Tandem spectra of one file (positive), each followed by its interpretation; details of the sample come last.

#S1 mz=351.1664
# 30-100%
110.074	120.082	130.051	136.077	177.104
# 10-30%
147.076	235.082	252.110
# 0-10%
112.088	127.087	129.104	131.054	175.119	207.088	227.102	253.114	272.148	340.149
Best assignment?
Composition C16H23N4O5+; not identified further. Observed at 173 s.

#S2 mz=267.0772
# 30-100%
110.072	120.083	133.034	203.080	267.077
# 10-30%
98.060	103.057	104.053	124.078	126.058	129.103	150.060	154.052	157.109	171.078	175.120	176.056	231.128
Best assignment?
Tentatively Cyclo(L-Pro-OMet), C[S+]([O-])CCC1NC(=O)C2CCCN2C1=O or a related isomer (C10H16N2O3S, [M+Na]+). Class: Carboxylic acids and derivatives. Another ion of the same compound would help confirm this. Observed at 174 s.
Fragment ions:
  98.060: C5H8NO+
  103.057: C5H11S+
  104.053: C4H10NS+
  120.083: C5H14NS+
  154.052: C4H12NO3S+
  171.078: C10H12NaO+ (loss of H4N2O2S)
  175.120: C9H16N2Na+ (loss of CO3S)
  176.056: C7H9N2NaO2+•
  267.077: precursor

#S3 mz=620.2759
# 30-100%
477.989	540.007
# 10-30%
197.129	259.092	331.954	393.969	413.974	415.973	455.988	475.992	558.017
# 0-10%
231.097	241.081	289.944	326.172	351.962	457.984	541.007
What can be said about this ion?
Composition C25H42N5O13+; not identified further. This scan alone may not settle the call. Much of the strong signal is not assigned to this ion. Observed at 174 s.

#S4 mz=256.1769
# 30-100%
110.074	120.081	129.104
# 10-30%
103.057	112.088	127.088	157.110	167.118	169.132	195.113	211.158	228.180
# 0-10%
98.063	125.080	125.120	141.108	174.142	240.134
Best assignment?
Low-mass fragments fit 167.118 C9H15N2O+. No confident formula. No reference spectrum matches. Observed at 175 s.

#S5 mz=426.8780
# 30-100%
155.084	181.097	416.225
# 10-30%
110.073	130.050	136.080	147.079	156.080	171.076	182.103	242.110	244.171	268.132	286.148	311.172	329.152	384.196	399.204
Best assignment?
Low-mass fragments fit 156.080 C11H10N+, 130.050 C5H8NO3+. No confident formula. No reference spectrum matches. Observed at 175 s.

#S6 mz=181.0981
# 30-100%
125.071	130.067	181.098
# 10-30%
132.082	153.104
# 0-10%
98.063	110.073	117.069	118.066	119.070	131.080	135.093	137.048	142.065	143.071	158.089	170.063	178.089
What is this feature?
Ion formula probably C7H18O3P+. This scan alone may not settle the call. Observed at 177 s.

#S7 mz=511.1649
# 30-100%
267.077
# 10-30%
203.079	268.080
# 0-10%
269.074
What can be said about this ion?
Ion formula probably C20H32N4NaO6S2+. Class: Carboxylic acids and derivatives. Observed at 178 s.
Fragment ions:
  203.079: C9H12N2NaO2+

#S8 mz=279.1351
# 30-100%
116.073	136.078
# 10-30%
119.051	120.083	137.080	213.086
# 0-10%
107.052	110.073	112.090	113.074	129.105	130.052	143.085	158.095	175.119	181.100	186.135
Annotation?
Ion formula probably C14H19N2O4+. This scan alone may not settle the call. Much of the strong signal is not assigned to this ion. Observed at 178 s.

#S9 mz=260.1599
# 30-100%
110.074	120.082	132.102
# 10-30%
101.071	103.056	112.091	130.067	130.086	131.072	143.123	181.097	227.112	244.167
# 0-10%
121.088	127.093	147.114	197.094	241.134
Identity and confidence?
Ion formula probably C11H22N3O4+. This spectrum alone may not be enough to confirm it. Observed at 179 s.

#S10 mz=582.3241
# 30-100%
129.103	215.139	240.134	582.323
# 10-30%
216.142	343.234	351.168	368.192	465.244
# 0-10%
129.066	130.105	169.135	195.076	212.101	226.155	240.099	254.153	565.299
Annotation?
Ion C26H44N7O8+, likely [M+H]+ of C26H43N7O8; structure open. Class: Polypeptides. Observed at 182 s.
Fragment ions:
  129.066: C5H9N2O2+
  195.076: C9H11N2O3+
  215.139: C10H19N2O3+
  226.155: C11H20N3O2+
  240.099: C11H10N7+
  240.134: C11H18N3O3+
  254.153: C17H20NO+
  343.234: C16H31N4O4+
  351.168: C18H25NO6+•
  368.192: C16H26N5O5+
  565.299: C26H41N6O8+ (loss of NH3)
  582.323: precursor

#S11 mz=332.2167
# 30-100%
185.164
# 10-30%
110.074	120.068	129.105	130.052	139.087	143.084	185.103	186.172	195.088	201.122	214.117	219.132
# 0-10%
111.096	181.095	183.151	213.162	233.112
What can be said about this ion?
Ion formula probably C15H30N3O5+. Observed at 183 s.
Fragment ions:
  120.068: C7H8N2+•
  130.052: C8H6N2+•
  139.087: C7H11N2O+
  185.164: C10H21N2O+
  201.122: C9H17N2O3+
  214.117: C9H16N3O3+
  219.132: C9H19N2O4+
  233.112: C9H17N2O5+ (loss of C6H13N)
Possible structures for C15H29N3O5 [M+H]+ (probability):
  Leu-Val-Thr, CC(C)CC(N)C(=O)NC(C(=O)NC(C(=O)O)C(C)O)C(C)C, p=0.10
  something else, p=0.90

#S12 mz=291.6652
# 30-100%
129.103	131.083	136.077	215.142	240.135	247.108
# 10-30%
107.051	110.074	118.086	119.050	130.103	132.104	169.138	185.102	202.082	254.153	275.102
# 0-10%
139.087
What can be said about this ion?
No confident formula. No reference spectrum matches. Observed at 183 s.

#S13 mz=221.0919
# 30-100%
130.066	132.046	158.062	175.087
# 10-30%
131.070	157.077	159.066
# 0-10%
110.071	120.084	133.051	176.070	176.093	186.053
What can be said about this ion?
Composition C11H13N2O3+; not identified further. This scan alone may not settle the call. Observed at 185 s.

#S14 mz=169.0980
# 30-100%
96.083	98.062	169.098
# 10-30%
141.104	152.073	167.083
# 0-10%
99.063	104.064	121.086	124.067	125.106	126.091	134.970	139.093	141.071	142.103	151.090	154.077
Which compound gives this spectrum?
Composition C8H13N2O2+; not identified further. This scan alone may not settle the call. Observed at 186 s.

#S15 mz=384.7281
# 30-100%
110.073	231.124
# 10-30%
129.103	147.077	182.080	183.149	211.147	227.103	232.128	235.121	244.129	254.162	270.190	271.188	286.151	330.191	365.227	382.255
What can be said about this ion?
No confident formula. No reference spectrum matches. Observed at 189 s.

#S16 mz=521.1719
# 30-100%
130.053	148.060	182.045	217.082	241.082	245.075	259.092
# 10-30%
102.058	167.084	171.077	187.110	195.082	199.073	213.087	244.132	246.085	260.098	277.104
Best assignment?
Ion C19H29N4O13+, likely [M+H]+ of C19H28N4O13; structure open. Observed at 191 s.
Fragment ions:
  130.053: C8H6N2+•
  148.060: C5H10NO4+
  167.084: C13H11+
  182.045: C8H8NO4+
  199.073: C11H9N3O+•
  213.087: C9H13N2O4+
  217.082: C8H13N2O5+
  241.082: C10H13N2O5+
  244.132: C15H18NO2+
  245.075: C9H13N2O6+
  246.085: C9H14N2O6+•
  259.092: C10H15N2O6+
  277.104: C13H15N3O4+•
Possible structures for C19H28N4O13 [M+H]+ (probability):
  NC(CC(=O)O)C(=O)NC(CCC(=O)O)C(=O)NC(CCC(=O)O)C(=O)NC(CCC(=O)O)C(=O)O (in silico), p=0.09
  NC(CC(=O)O)C(=O)NC(CCC(=O)O)C(=O)NC(CCC(=O)NC(CCC(=O)O)C(=O)O)C(=O)O (in silico), p=0.03
  something else, p=0.88

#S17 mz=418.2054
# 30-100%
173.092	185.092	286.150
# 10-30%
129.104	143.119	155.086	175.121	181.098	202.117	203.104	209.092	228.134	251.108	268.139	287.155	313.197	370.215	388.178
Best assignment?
Low-mass fragments fit 155.086 C12H11+. No confident formula. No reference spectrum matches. Observed at 191 s.

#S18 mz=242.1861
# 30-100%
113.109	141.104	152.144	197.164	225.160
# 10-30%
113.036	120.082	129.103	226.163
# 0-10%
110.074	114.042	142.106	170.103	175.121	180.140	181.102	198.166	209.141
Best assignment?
Mass differences fit NH3 to 225.160, CH3NO to 197.164. Low-mass fragments fit 152.144 C10H18N+. No confident formula. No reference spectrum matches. Observed at 192 s.

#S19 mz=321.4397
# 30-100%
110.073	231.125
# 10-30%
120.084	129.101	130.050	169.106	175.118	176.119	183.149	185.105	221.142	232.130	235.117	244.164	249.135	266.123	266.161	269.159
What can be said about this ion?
No confident formula. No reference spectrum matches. Observed at 197 s.

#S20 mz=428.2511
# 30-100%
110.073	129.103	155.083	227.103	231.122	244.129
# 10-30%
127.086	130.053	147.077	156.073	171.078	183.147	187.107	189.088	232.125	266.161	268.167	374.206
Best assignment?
Ion formula probably C19H34N5O6+. This spectrum alone may not be enough to confirm it. Observed at 198 s.
Fragment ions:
  127.086: C6H11N2O+
  171.078: C10H9N3+•
  187.107: C8H15N2O3+
  189.088: C10H11N3O+•
  227.103: C10H15N2O4+
  244.129: C10H18N3O4+
  266.161: C12H20N5O2+

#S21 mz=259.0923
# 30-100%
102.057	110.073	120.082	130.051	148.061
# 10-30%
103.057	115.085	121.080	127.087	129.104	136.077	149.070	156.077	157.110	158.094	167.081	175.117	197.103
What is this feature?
Ion formula probably C10H15N2O6+. Class: Carboxylic acids and derivatives. Observed at 199 s.
Fragment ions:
  115.085: C5H11N2O+
  127.087: C6H11N2O+
  130.051: C8H6N2+•
  149.070: C8H9N2O+
  167.081: C8H11N2O2+ (loss of C2H4O4)

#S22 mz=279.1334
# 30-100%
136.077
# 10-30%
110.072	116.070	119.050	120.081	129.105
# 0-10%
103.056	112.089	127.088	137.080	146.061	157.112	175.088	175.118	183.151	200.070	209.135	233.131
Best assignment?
Ion C14H19N2O4+, likely [M+H]+ of C14H18N2O4; structure open. Much of the strong signal is not assigned to this ion. Observed at 201 s.

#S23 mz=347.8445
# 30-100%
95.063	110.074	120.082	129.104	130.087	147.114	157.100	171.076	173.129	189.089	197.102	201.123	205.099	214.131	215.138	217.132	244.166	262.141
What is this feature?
No confident formula. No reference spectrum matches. Observed at 203 s.

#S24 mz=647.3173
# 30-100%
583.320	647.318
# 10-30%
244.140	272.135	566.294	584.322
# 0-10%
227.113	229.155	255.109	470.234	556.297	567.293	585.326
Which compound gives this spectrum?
Ion formula probably C26H47N8O9S+. Observed at 204 s.

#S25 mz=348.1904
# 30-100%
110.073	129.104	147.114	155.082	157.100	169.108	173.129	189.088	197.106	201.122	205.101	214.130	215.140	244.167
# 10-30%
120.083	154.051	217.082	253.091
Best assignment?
No confident formula. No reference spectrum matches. Observed at 205 s.

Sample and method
Sample origin: Staphylococcus aureus
Acquired on: maXis
Study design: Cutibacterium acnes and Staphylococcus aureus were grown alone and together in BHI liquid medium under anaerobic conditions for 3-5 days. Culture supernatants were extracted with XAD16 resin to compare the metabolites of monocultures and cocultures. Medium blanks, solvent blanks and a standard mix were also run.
Run details: treatment: monoculture; method: C18 reversed phase, ESI positive, maXis Q-TOF; setting: anaerobic culture; strain: JE2; medium: BHI liquid medium; material: culture supernatant XAD16 extract
Project: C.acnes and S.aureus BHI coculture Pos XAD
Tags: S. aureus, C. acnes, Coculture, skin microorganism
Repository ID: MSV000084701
